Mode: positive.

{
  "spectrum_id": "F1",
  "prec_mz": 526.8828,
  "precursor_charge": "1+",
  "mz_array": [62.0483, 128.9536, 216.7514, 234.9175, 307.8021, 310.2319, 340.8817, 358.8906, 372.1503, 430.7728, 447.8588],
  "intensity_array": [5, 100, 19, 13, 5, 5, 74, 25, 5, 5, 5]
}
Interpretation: Likely inorganic or metal-containing ion. Estimated probability 0.80. Retention 24.9 min. CE 35.

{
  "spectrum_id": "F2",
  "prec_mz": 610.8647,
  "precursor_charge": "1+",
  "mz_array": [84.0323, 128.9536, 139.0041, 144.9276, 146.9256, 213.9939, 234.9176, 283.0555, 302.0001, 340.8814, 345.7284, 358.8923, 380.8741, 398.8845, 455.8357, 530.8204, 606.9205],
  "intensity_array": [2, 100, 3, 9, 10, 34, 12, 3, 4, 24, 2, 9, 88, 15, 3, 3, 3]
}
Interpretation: Likely inorganic or metal-containing ion. Estimated probability 0.80. Retention 25.0 min. CE 35.

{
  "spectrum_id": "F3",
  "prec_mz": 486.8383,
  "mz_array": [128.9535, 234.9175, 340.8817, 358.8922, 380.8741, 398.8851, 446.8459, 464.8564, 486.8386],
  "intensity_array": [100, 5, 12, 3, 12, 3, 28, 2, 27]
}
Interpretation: Likely inorganic or metal-containing ion. Estimated probability 0.80. The spectrum may be mixed. Retention 24.9 min. CE 35.

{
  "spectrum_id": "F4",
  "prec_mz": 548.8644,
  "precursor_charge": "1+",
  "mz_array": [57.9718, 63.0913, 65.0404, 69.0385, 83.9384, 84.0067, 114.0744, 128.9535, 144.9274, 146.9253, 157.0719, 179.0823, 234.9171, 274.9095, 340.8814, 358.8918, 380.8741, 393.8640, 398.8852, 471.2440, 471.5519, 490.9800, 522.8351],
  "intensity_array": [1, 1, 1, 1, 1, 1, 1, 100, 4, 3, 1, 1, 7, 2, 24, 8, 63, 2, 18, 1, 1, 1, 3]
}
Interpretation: Likely inorganic or metal-containing ion. Estimated probability 0.80. Retention 25.0 min. CE 35.

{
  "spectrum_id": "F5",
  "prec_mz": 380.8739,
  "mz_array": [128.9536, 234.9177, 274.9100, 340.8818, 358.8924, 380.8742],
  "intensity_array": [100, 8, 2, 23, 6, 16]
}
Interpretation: Likely inorganic or metal-containing ion. Estimated probability 0.80. The spectrum may be mixed. Retention 24.9 min. CE 35.

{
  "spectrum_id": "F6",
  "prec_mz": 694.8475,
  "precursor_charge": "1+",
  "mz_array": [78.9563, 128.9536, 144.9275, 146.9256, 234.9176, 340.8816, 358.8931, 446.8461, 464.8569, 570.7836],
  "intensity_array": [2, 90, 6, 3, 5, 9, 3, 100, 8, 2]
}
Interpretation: Likely inorganic or metal-containing ion. Estimated probability 0.80. Retention 25.0 min. CE 35.

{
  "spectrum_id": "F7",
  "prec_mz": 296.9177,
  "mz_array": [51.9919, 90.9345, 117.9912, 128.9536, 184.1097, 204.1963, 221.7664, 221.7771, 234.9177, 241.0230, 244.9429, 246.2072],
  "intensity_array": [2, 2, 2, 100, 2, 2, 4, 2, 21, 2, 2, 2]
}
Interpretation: Likely inorganic or metal-containing ion. Estimated probability 0.80. Retention 24.9 min. CE 35.

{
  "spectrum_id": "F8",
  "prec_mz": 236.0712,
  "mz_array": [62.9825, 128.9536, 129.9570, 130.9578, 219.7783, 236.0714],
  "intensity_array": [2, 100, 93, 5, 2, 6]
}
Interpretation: Likely inorganic or metal-containing ion. Estimated probability 0.80. Retention 24.9 min. CE 35.

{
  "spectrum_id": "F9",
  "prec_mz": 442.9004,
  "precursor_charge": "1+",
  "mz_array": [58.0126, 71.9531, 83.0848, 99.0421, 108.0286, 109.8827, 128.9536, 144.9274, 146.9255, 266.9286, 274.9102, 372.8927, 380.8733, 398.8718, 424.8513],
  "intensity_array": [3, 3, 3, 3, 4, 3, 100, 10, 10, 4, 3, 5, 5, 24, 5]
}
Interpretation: Likely inorganic or metal-containing ion. Estimated probability 0.80. Retention 24.9 min. CE 35.

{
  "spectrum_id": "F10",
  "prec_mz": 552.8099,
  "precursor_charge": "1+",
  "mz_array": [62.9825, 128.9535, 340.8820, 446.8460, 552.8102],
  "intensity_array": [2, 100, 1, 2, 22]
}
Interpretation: Likely inorganic or metal-containing ion. Estimated probability 0.80. Retention 24.9 min. CE 35.

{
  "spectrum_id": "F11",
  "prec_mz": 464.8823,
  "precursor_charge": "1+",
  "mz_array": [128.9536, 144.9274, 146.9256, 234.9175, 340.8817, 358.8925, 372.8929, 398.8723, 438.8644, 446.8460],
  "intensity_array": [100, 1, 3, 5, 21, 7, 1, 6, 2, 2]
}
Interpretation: Likely inorganic or metal-containing ion. Estimated probability 0.80. Retention 25.0 min. CE 35.

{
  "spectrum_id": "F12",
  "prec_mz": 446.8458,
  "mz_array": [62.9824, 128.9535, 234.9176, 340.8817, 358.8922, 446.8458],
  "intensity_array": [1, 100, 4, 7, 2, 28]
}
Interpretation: Likely inorganic or metal-containing ion. Estimated probability 0.80. Retention 25.0 min. CE 35.

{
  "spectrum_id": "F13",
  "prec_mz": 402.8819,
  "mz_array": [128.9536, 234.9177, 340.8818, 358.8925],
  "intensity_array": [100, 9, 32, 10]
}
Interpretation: Likely inorganic or metal-containing ion. Estimated probability 0.80. Retention 24.9 min. CE 35.

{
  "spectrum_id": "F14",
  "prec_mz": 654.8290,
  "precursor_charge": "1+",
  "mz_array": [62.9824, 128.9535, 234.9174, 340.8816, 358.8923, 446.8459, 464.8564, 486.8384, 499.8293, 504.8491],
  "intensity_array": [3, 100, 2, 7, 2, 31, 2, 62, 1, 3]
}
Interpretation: Likely inorganic or metal-containing ion. Estimated probability 0.80. Retention 24.9 min. CE 35.

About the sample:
Instrument: Q Exactive
Sample metadata: run type: pooled QC; method: HILIC positive mode DDA; chromatography: HILIC; SeQuant ZIC- pHILIC (150 x 2.1mm,5um); material: Marine particulate matter
Data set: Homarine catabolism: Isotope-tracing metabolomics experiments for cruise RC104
